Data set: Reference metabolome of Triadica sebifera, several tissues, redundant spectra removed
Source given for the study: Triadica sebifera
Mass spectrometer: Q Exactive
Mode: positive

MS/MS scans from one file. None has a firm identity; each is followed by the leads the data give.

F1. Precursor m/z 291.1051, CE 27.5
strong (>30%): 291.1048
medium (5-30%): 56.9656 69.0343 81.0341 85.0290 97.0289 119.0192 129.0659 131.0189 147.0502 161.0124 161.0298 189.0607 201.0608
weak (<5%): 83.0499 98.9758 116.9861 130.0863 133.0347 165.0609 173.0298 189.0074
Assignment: Low-mass fragments fit 130.0863 C6H12NO2+, 129.0659 C5H9N2O2+, 97.0289 C5H5O2+, 85.0290 C4H5O2+.

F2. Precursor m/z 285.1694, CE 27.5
strong (>30%): 55.0551 [C4H7+] 57.0343 [C3H5O+] 67.0550 [C5H7+] 79.0549 [C6H7+] 81.0341 [C5H5O+] 81.0705 [C6H9+] 83.0862 [C6H11+] 85.0290 [C4H5O2+] 91.0547 [C7H7+] 95.0496 [C6H7O+] 105.0703 [C8H9+] 119.0857 [C9H11+] 193.1224 [C12H17O2+ (loss of C3H8O3)] 211.1327 [C12H19O3+ (loss of C3H6O2)] 285.1691 [C15H25O5+ (precursor)]
medium (5-30%): 93.0703 [C7H9+] 95.0860 [C7H11+] 111.0807 [C7H11O+] 147.1169 [C11H15+] 157.1012 [C12H13+] 175.1119 [C12H15O+] 253.0858
Assignment: Ion C15H25O5+, likely [M+H]+ of C15H24O5; structure open. Class: Fatty Acyls.
Ranked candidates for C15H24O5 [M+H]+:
  O=C(CCCCCCCc1ccco1)OCC(O)CO (in silico) 11%
  CCC=CCC1C(=O)CCC1CC(=O)OCC(O)CO 10%
  other 79%

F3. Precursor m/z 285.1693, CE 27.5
strong (>30%): 55.0551 [C4H7+] 57.0343 [C3H5O+] 67.0550 [C5H7+] 79.0548 [C6H7+] 81.0342 [C5H5O+] 81.0705 [C6H9+] 83.0862 [C6H11+] 85.0290 [C4H5O2+] 91.0547 [C7H7+] 93.0704 [C7H9+] 95.0496 [C6H7O+] 95.0860 [C7H11+] 105.0703 [C8H9+] 119.0857 [C9H11+] 147.1168 [C11H15+] 157.1012 [C12H13+] 165.0699 193.1224 [C12H17O2+ (loss of C3H8O3)] 211.1326 [C12H19O3+ (loss of C3H6O2)] 225.0910 253.0858 285.1688 [C15H25O5+ (precursor)]
Assignment: Ion C15H25O5+, likely [M+H]+ of C15H24O5; structure open.
Ranked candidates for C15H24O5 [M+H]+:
  O=C(CCCCCCCc1ccco1)OCC(O)CO (in silico) 11%
  CCC=CCC1C(=O)CCC1CC(=O)OCC(O)CO 10%
  other 79%

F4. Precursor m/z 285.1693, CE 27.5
strong (>30%): 55.0550 [C4H7+] 57.0344 [C3H5O+] 67.0550 [C5H7+] 79.0549 [C6H7+] 81.0342 [C5H5O+] 81.0706 [C6H9+] 83.0862 [C6H11+] 85.0291 [C4H5O2+] 91.0547 [C7H7+] 93.0705 [C7H9+] 95.0497 [C6H7O+] 105.0703 [C8H9+] 119.0857 [C9H11+] 175.1119 [C12H15O+] 193.1223 [C12H17O2+ (loss of C3H8O3)] 211.1328 [C12H19O3+ (loss of C3H6O2)] 285.1693 [C15H25O5+ (precursor)]
medium (5-30%): 83.0497 [C5H7O+] 95.0860 [C7H11+] 111.0807 [C7H11O+] 147.1169 [C11H15+] 157.1012 [C12H13+]
Assignment: Ion C15H25O5+, likely [M+H]+ of C15H24O5; structure open. Class: Fatty Acyls.
Ranked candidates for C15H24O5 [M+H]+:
  O=C(CCCCCCCc1ccco1)OCC(O)CO (in silico) 11%
  CCC=CCC1C(=O)CCC1CC(=O)OCC(O)CO 10%
  other 79%

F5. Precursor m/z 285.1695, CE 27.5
strong (>30%): 55.0551 [C4H7+] 57.0344 [C3H5O+] 67.0551 [C5H7+] 79.0549 [C6H7+] 81.0342 [C5H5O+] 81.0705 [C6H9+] 83.0862 [C6H11+] 85.0290 [C4H5O2+] 91.0548 [C7H7+] 93.0704 [C7H9+] 95.0497 [C6H7O+] 95.0861 [C7H11+] 105.0702 [C8H9+] 119.0858 [C9H11+] 147.1169 [C11H15+] 193.1224 [C12H17O2+ (loss of C3H8O3)] 211.1328 [C12H19O3+ (loss of C3H6O2)] 285.1682 [C15H25O5+ (precursor)]
medium (5-30%): 83.0498 [C5H7O+] 131.0854 [C10H11+] 157.1013 [C12H13+] 175.1120 [C12H15O+]
Assignment: Ion C15H25O5+, likely [M+H]+ of C15H24O5; structure open. Class: Fatty Acyls.
Ranked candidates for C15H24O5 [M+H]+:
  O=C(CCCCCCCc1ccco1)OCC(O)CO (in silico) 11%
  CCC=CCC1C(=O)CCC1CC(=O)OCC(O)CO 10%
  other 79%

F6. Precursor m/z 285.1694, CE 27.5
strong (>30%): 57.0343 [C3H5O+] 67.0551 [C5H7+] 81.0342 [C5H5O+] 81.0705 [C6H9+] 83.0862 [C6H11+] 85.0291 [C4H5O2+] 91.0548 [C7H7+] 95.0497 [C6H7O+] 119.0857 [C9H11+] 193.1224 [C12H17O2+ (loss of C3H8O3)] 211.1327 [C12H19O3+ (loss of C3H6O2)] 285.1687 [C15H25O5+ (precursor)]
medium (5-30%): 55.0551 [C4H7+] 79.0550 [C6H7+] 93.0704 [C7H9+] 95.0859 [C7H11+] 105.0704 [C8H9+] 111.0808 [C7H11O+] 133.1009 [C10H13+] 147.1167 [C11H15+] 157.1014 [C12H13+] 175.1117 [C12H15O+]
Assignment: Ion C15H25O5+, likely [M+H]+ of C15H24O5; structure open. Class: Fatty Acyls.
Ranked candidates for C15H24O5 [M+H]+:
  O=C(CCCCCCCc1ccco1)OCC(O)CO (in silico) 11%
  CCC=CCC1C(=O)CCC1CC(=O)OCC(O)CO 10%
  other 79%

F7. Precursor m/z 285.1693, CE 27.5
strong (>30%): 57.0343 [C3H5O+] 67.0550 [C5H7+] 79.0549 [C6H7+] 81.0341 [C5H5O+] 81.0705 [C6H9+] 83.0861 [C6H11+] 85.0290 [C4H5O2+] 91.0547 [C7H7+] 95.0496 [C6H7O+] 105.0703 [C8H9+] 193.1223 [C12H17O2+ (loss of C3H8O3)] 211.1327 [C12H19O3+ (loss of C3H6O2)]
medium (5-30%): 55.0551 [C4H7+] 83.0497 [C5H7O+] 93.0704 [C7H9+] 95.0861 [C7H11+] 111.0809 [C7H11O+] 119.0857 [C9H11+] 147.1169 [C11H15+] 157.1012 [C12H13+] 175.1119 [C12H15O+] 285.1695 [C15H25O5+ (precursor)]
Assignment: Ion C15H25O5+, likely [M+H]+ of C15H24O5; structure open. Class: Fatty Acyls.
Ranked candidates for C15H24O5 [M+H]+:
  O=C(CCCCCCCc1ccco1)OCC(O)CO (in silico) 11%
  CCC=CCC1C(=O)CCC1CC(=O)OCC(O)CO 10%
  other 79%

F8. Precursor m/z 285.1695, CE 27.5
strong (>30%): 55.0551 [C4H7+] 57.0344 [C3H5O+] 67.0550 [C5H7+] 79.0549 [C6H7+] 81.0341 [C5H5O+] 81.0705 [C6H9+] 83.0862 [C6H11+] 85.0290 [C4H5O2+] 91.0547 [C7H7+] 93.0704 [C7H9+] 95.0497 [C6H7O+] 105.0703 [C8H9+] 119.0858 [C9H11+] 147.1167 [C11H15+] 157.1012 [C12H13+] 175.1120 [C12H15O+] 193.1224 [C12H17O2+ (loss of C3H8O3)] 211.1327 [C12H19O3+ (loss of C3H6O2)] 253.0858 285.1689 [C15H25O5+ (precursor)]
medium (5-30%): 95.0860 [C7H11+] 111.0807 [C7H11O+]
Assignment: Ion C15H25O5+, likely [M+H]+ of C15H24O5; structure open. Class: Fatty Acyls.
Ranked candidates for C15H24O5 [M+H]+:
  O=C(CCCCCCCc1ccco1)OCC(O)CO (in silico) 11%
  CCC=CCC1C(=O)CCC1CC(=O)OCC(O)CO 10%
  other 79%

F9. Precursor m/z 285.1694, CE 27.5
strong (>30%): 55.0551 [C4H7+] 57.0344 [C3H5O+] 67.0550 [C5H7+] 79.0549 [C6H7+] 81.0341 [C5H5O+] 81.0705 [C6H9+] 83.0862 [C6H11+] 85.0290 [C4H5O2+] 91.0547 [C7H7+] 93.0704 [C7H9+] 95.0496 [C6H7O+] 105.0703 [C8H9+] 119.0857 [C9H11+] 193.1224 [C12H17O2+ (loss of C3H8O3)] 211.1329 [C12H19O3+ (loss of C3H6O2)] 285.1687 [C15H25O5+ (precursor)]
medium (5-30%): 83.0498 [C5H7O+] 95.0861 [C7H11+] 111.0808 [C7H11O+] 147.1168 [C11H15+] 157.1010 [C12H13+] 175.1119 [C12H15O+]
Assignment: Ion C15H25O5+, likely [M+H]+ of C15H24O5; structure open. Class: Fatty Acyls.
Ranked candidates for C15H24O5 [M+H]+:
  O=C(CCCCCCCc1ccco1)OCC(O)CO (in silico) 11%
  CCC=CCC1C(=O)CCC1CC(=O)OCC(O)CO 10%
  other 79%

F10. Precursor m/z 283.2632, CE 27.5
strong (>30%): 69.0707 [C5H9+] 81.0706 [C6H9+] 95.0860 [C7H11+]
medium (5-30%): 55.0187 [C3H3O+] 55.0551 [C4H7+] 67.0551 [C5H7+] 79.0549 [C6H7+] 83.0498 [C5H7O+] 83.0862 [C6H11+] 91.0548 [C7H7+] 93.0704 [C7H9+] 107.0860 [C8H11+] 109.1015 [C8H13+] 111.1171 [C8H15+] 121.1014 [C9H13+] 135.1169 [C10H15+] 145.1013 153.1275 [C10H17O+] 163.1117 181.1223 227.1277 283.2632 [C18H35O2+ (precursor)]
Assignment: Ion C18H35O2+, likely [M+H]+ of C18H34O2; structure open.

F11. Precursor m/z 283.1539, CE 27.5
strong (>30%): 55.0187 [C3H3O+] 55.0551 [C4H7+] 57.0344 [C3H5O+] 67.0551 [C5H7+] 79.0549 [C6H7+] 81.0341 [C5H5O+] 81.0705 [C6H9+] 83.0135 [C4H3O2+] 83.0498 [C5H7O+] 83.0862 [C6H11+] 91.0547 [C7H7+] 93.0704 [C7H9+] 95.0861 [C7H11+] 107.0859 [C8H11+] 119.0859 [C9H11+] 135.1169 [C10H15+] 145.1012 [C11H13+] 163.1118 [C11H15O+] 227.1277 [C12H19O4+ (loss of C3H4O)] 283.1533 [C15H23O5+ (precursor)]
medium (5-30%): 105.0704 [C8H9+] 121.1013 [C9H13+]
Assignment: Ion C15H23O5+, likely [M+H]+ of C15H22O5; structure open.

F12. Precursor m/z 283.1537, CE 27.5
strong (>30%): 55.0187 [C3H3O+] 55.0551 [C4H7+] 57.0344 [C3H5O+] 67.0549 [C5H7+] 79.0549 [C6H7+] 81.0342 [C5H5O+] 81.0704 [C6H9+] 83.0134 [C4H3O2+] 83.0498 [C5H7O+] 83.0862 [C6H11+] 91.0547 [C7H7+] 93.0704 [C7H9+] 95.0860 [C7H11+] 105.0703 [C8H9+] 107.0860 [C8H11+] 119.0858 [C9H11+] 121.1013 [C9H13+] 123.0807 [C8H11O+] 135.1169 [C10H15+] 145.1012 [C11H13+] 163.1118 [C11H15O+] 283.1539 [C15H23O5+ (precursor)]
Assignment: Ion C15H23O5+, likely [M+H]+ of C15H22O5; structure open.

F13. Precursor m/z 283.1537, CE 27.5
strong (>30%): 55.0187 [C3H3O+] 55.0551 [C4H7+] 57.0344 [C3H5O+] 67.0550 [C5H7+] 79.0549 [C6H7+] 81.0341 [C5H5O+] 81.0705 [C6H9+] 83.0134 [C4H3O2+] 83.0497 [C5H7O+] 83.0862 [C6H11+] 91.0548 [C7H7+] 93.0704 [C7H9+] 95.0863 [C7H11+] 105.0705 [C8H9+] 107.0495 [C7H7O+] 107.0861 [C8H11+] 109.0650 [C7H9O+] 123.0807 [C8H11O+] 135.1167 [C10H15+] 145.1013 [C11H13+] 163.1119 [C11H15O+] 283.1535 [C15H23O5+ (precursor)]
Assignment: Ion C15H23O5+, likely [M+H]+ of C15H22O5; structure open.

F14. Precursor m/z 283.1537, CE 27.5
strong (>30%): 55.0187 [C3H3O+] 55.0551 [C4H7+] 57.0343 [C3H5O+] 67.0550 [C5H7+] 79.0549 [C6H7+] 81.0341 [C5H5O+] 81.0705 [C6H9+] 83.0135 [C4H3O2+] 83.0498 [C5H7O+] 83.0862 [C6H11+] 91.0548 [C7H7+] 93.0704 [C7H9+] 95.0497 [C6H7O+] 95.0860 [C7H11+] 105.0702 [C8H9+] 107.0859 [C8H11+] 119.0858 [C9H11+] 123.0808 [C8H11O+] 135.1168 [C10H15+] 145.1012 [C11H13+] 163.1117 [C11H15O+] 283.1537 [C15H23O5+ (precursor)]
Assignment: Ion C15H23O5+, likely [M+H]+ of C15H22O5; structure open.

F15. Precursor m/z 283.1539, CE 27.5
strong (>30%): 55.0187 [C3H3O+] 55.0551 [C4H7+] 57.0344 [C3H5O+] 67.0551 [C5H7+] 79.0549 [C6H7+] 81.0342 [C5H5O+] 81.0706 [C6H9+] 83.0134 [C4H3O2+] 83.0499 [C5H7O+] 83.0862 [C6H11+] 91.0548 [C7H7+] 93.0704 [C7H9+] 95.0861 [C7H11+] 105.0703 [C8H9+] 107.0496 [C7H7O+] 107.0860 [C8H11+] 119.0857 [C9H11+] 121.1011 [C9H13+] 135.1169 [C10H15+] 145.1013 [C11H13+] 163.1118 [C11H15O+] 283.1539 [C15H23O5+ (precursor)]
Assignment: Ion C15H23O5+, likely [M+H]+ of C15H22O5; structure open.

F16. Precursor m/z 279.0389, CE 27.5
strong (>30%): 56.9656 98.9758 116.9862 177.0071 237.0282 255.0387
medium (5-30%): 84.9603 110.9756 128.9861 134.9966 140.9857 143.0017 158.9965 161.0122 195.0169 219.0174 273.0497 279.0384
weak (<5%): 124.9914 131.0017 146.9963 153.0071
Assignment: Probably not a sample metabolite as such: calcium adduct ion, CaC8H15O8+.

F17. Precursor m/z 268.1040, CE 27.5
strong (>30%): 136.0618 [C5H6N5+ protonated adenine]
weak (<5%): 268.1029 [C10H14N5O4+ (precursor)]
Assignment: [M+H]+ of C10H13N5O4, probably Adenosine, Nc1ncnc2c1ncn2C1OC(CO)C(O)C1O.
Ranked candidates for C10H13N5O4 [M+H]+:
  Adenosine, Nc1ncnc2c1ncn2C1OC(CO)C(O)C1O 84%
  other 16%

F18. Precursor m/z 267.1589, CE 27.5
strong (>30%): 81.0342 [C5H5O+]
medium (5-30%): 55.0551 [C4H7+] 57.0344 [C3H5O+] 67.0551 [C5H7+] 79.0549 [C6H7+] 81.0706 [C6H9+] 83.0500 [C5H7O+] 83.0861 [C6H11+] 91.0549 [C7H7+] 93.0705 [C7H9+] 95.0497 [C6H7O+] 105.0704 [C8H9+] 111.0806 [C7H11O+] 119.0859 [C9H11+] 129.0700 [C10H9+] 131.0854 [C10H11+] 147.1167 [C11H15+] 157.1011 [C12H13+] 175.1119 [C12H15O+ (loss of C3H8O3)] 193.1224 [C12H17O2+ (loss of C3H6O2)] 267.1590 [C15H23O4+ (precursor)]
weak (<5%): 95.0859 [C7H11+]
Assignment: Ion C15H23O4+, likely [M+H]+ of C15H22O4; structure open.
Ranked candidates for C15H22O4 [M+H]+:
  O=C(CCCCCCCc1ccco1)OCC1CO1 (in silico) 14%
  other 86%

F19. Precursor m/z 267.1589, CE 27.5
strong (>30%): 81.0341 [C5H5O+]
medium (5-30%): 55.0551 [C4H7+] 57.0344 [C3H5O+] 67.0551 [C5H7+] 79.0549 [C6H7+] 81.0705 [C6H9+] 83.0497 [C5H7O+] 83.0861 [C6H11+] 91.0548 [C7H7+] 93.0705 [C7H9+] 95.0496 [C6H7O+] 95.0861 [C7H11+] 105.0702 [C8H9+] 119.0857 [C9H11+] 121.1011 [C9H13+] 129.0701 [C10H9+] 131.0856 [C10H11+] 147.1169 [C11H15+] 157.1012 [C12H13+] 175.1119 [C12H15O+ (loss of C3H8O3)] 193.1227 [C12H17O2+ (loss of C3H6O2)] 267.1586 [C15H23O4+ (precursor)]
Assignment: Ion C15H23O4+, likely [M+H]+ of C15H22O4; structure open.
Ranked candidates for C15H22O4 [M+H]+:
  O=C(CCCCCCCc1ccco1)OCC1CO1 (in silico) 14%
  other 86%

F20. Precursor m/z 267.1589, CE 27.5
strong (>30%): 81.0341 [C5H5O+]
medium (5-30%): 55.0551 [C4H7+] 57.0343 [C3H5O+] 67.0550 [C5H7+] 79.0549 [C6H7+] 81.0704 [C6H9+] 83.0496 [C5H7O+] 83.0862 [C6H11+] 91.0548 [C7H7+] 93.0704 [C7H9+] 95.0496 [C6H7O+] 95.0860 [C7H11+] 105.0701 [C8H9+] 119.0857 [C9H11+] 129.0700 [C10H9+] 131.0857 [C10H11+] 147.1168 [C11H15+] 157.1011 [C12H13+] 175.1120 [C12H15O+ (loss of C3H8O3)] 193.1223 [C12H17O2+ (loss of C3H6O2)] 267.1589 [C15H23O4+ (precursor)]
weak (<5%): 107.0494 [C7H7O+]
Assignment: Ion C15H23O4+, likely [M+H]+ of C15H22O4; structure open.
Ranked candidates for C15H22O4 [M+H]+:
  O=C(CCCCCCCc1ccco1)OCC1CO1 (in silico) 14%
  other 86%

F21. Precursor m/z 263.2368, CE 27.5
strong (>30%): 67.0550 [C5H7+] 81.0705 [C6H9+] 95.0860 [C7H11+] 109.1015 [C8H13+] 263.2369 [C18H31O+ (precursor)]
medium (5-30%): 55.0551 [C4H7+] 57.0707 [C4H9+] 69.0706 [C5H9+] 79.0549 [C6H7+] 83.0862 [C6H11+] 91.0548 [C7H7+] 93.0704 [C7H9+] 105.0702 [C8H9+] 107.0860 [C8H11+] 119.0858 [C9H11+] 121.1014 [C9H13+] 123.1170 [C9H15+] 133.1011 [C10H13+] 135.1170 [C10H15+] 147.1168 [C11H15+] 161.1324 [C12H17+] 245.2265 [C18H29+ (loss of H2O)]
Assignment: The ion is C18H31O+. Class: Fatty Acyls.

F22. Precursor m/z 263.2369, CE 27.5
strong (>30%): 67.0551 [C5H7+] 81.0706 [C6H9+] 95.0861 [C7H11+] 109.1016 [C8H13+] 263.2367 [C18H31O+ (precursor)]
medium (5-30%): 55.0551 [C4H7+] 57.0707 [C4H9+] 69.0706 [C5H9+] 79.0549 [C6H7+] 83.0861 [C6H11+] 91.0548 [C7H7+] 93.0704 [C7H9+] 105.0700 [C8H9+] 107.0858 [C8H11+] 119.0857 [C9H11+] 121.1011 [C9H13+] 123.1169 [C9H15+] 133.1015 [C10H13+] 135.1170 [C10H15+] 137.1324 [C10H17+] 161.1331 [C12H17+] 245.2262 [C18H29+ (loss of H2O)]
Assignment: The ion is C18H31O+. Class: Fatty Acyls.
